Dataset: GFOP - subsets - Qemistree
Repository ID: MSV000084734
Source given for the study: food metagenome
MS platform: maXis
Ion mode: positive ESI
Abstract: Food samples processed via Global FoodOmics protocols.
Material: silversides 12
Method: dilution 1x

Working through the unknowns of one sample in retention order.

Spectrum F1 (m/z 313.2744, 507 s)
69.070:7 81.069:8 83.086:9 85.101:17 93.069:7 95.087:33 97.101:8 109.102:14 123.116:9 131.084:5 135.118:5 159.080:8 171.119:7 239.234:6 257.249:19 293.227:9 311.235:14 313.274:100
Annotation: The ion is C19H37O3+.

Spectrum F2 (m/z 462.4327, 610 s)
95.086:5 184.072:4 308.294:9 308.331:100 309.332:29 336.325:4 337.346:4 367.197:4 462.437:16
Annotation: Candidate ion formulas, none certain: C30H56NO2+ (score 0.58, explains 67%). If right, neutral C30H55NO2, [M+H]+. Assuming C30H56NO2+: peaks explained: 336.325 C22H42NO+, 308.331 C21H42N+, 308.294 C20H38NO+, 95.086 C7H11+. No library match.

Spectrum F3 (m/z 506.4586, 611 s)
81.069:4[C6H9+] 95.085:3 109.101:6[C8H13+] 121.102:3 123.117:4[C9H15+] 131.085:4 145.099:4 159.118:4 217.196:3 228.233:17[C14H30NO+] 229.236:3 243.211:9[C18H27+] 248.236:4[C17H30N+] 260.238:100[C18H30N+] 261.242:21 278.249:19[C18H32NO+] 279.253:6 324.288:4
Annotation: Tentatively the lipid Cer 32:3;O2 (C32H59NO3, [M+H]+).

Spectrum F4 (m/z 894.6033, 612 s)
184.074:100[C5H15NO4P+] 185.077:6 894.604:17[C53H85NO8P+ (precursor)]
Annotation: Ion formula probably C53H85NO8P+.

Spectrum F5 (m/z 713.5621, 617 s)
125.000:3 184.074:100[C5H15NO4P+] 185.076:6 252.270:13[C17H34N+] 264.270:63[C18H34N+] 265.272:9 272.257:3 282.281:8[C18H36NO+] 506.496:5 518.495:20[C34H64NO2+ loss of C6H14NO4P] 519.500:6 520.505:3 528.480:3 536.505:12 537.507:4 652.471:3 698.560:5 711.431:3
Annotation: Ion formula probably C40H78N2O6P+.

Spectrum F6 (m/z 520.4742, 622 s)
81.071:20[C6H9+] 95.086:18[C7H11+] 119.085:8[C9H11+] 131.086:11[C10H11+] 133.101:8[C10H13+] 145.101:16[C11H13+] 159.117:17[C12H15+] 173.133:11[C13H17+] 179.180:13[C13H23+] 228.232:47[C14H30NO+] 229.236:9 231.211:9[C17H27+] 257.227:41[C19H29+] 258.230:8 260.236:7[C18H30N+] 274.254:100[C19H32N+] 275.256:19 292.264:23[C19H34NO+]
Annotation: C33H62NO3+; most likely C33H61NO3 as [M+H]+. No structure assigned.

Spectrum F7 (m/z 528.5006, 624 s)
228.233:29[C14H30NO+] 252.270:15 254.283:6[C17H36N+] 264.269:71[C18H34N+] 265.254:24[C18H33O+] 270.279:7[C17H36NO+] 282.280:90[C18H36NO+] 283.284:20 300.290:100[C18H38NO2+] 301.295:24 318.301:37[C18H40NO3+] 319.306:7 492.479:23[C32H62NO2+ loss of 2 H2O] 493.485:9 510.489:97[C32H64NO3+ loss of H2O] 511.492:38 512.492:6 528.498:11[C32H66NO4+ (precursor)]
Annotation: Tentatively the lipid Cer 32:0;O3 (C32H65NO4, [M+H]+).

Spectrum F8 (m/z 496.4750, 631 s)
236.239:4 238.253:11[C16H32N+] 239.257:2 250.253:100[C17H32N+] 251.257:18 264.269:12[C18H34N+] 268.264:13[C17H34NO+] 269.271:2 478.460:3 494.569:8
Annotation: Tentatively the lipid Cer 31:1;O2 (C31H61NO3, [M+H]+).

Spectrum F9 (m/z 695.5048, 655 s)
81.070:8[C6H9+] 91.055:18[C7H7+] 93.071:13 105.070:29[C8H9+] 107.084:7[C8H11+] 117.071:15[C9H9+] 119.086:23[C9H11+] 129.069:13[C10H9+] 131.086:25[C10H11+] 133.101:14[C10H13+] 143.083:14 145.101:27[C11H13+] 147.118:11 159.117:11[C12H15+] 161.130:7 173.128:8 201.165:13[C15H21+] 695.506:100[C47H67O4+ (precursor)]
Annotation: Ion formula probably C47H67O4+.

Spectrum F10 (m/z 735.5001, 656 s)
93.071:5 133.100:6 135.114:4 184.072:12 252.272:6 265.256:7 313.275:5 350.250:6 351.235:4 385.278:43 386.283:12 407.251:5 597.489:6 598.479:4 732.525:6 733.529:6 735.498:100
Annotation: The ion is C42H72O8P+. A better scan would help confirm this.

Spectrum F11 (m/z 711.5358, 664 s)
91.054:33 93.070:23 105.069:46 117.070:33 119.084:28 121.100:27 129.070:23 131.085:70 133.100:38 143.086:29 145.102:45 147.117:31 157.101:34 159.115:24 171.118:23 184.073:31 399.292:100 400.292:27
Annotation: Low-mass fragments fit 157.101 C12H13+, 147.117 C11H15+, 143.086 C11H11+, 133.100 C10H13+, 131.085 C10H11+, 129.070 C10H9+, 121.100 C9H13+, 117.070 C9H9+, 105.069 C8H9+, 93.070 C7H9+, 91.054 C7H7+. Commonly read as 91.054 (benzyl or tropylium), though other structures fit. No confident formula. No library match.

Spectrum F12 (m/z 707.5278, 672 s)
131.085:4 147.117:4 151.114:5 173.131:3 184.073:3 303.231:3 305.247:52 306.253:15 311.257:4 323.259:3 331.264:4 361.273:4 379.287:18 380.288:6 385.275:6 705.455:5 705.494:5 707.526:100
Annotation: Low-mass fragments fit 147.117 C11H15+, 131.085 C10H11+. No confident formula. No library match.

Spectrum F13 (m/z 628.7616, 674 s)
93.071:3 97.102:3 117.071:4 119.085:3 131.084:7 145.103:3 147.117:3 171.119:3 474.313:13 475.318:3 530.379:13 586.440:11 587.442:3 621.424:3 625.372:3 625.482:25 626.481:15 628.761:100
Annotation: Low-mass fragments fit 147.117 C11H15+, 119.085 C9H11+, 117.071 C9H9+, 97.102 C7H13+. No confident formula. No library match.

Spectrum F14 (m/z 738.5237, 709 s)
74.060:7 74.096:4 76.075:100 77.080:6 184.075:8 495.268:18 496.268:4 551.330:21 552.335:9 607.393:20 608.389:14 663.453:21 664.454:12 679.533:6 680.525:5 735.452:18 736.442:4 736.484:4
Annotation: Low-mass fragments fit 76.075 C3H10NO+, 74.060 C3H8NO+. No confident formula. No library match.

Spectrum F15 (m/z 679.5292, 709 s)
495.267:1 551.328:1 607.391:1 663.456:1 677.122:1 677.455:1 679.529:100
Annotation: Ion formula probably C39H74NaO7+. What was isolated is the M+2 isotope of that ion.

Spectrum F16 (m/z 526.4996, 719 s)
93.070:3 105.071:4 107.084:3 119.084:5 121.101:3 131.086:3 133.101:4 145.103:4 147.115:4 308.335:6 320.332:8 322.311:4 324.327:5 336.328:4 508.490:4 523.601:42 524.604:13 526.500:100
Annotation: Low-mass fragments fit 133.101 C10H13+, 131.086 C10H11+, 121.101 C9H13+, 105.071 C8H9+, 93.070 C7H9+. No confident formula. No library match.

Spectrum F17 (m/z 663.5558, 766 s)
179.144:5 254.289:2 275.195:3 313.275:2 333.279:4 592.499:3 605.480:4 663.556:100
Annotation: Ion formula probably C41H75O6+.
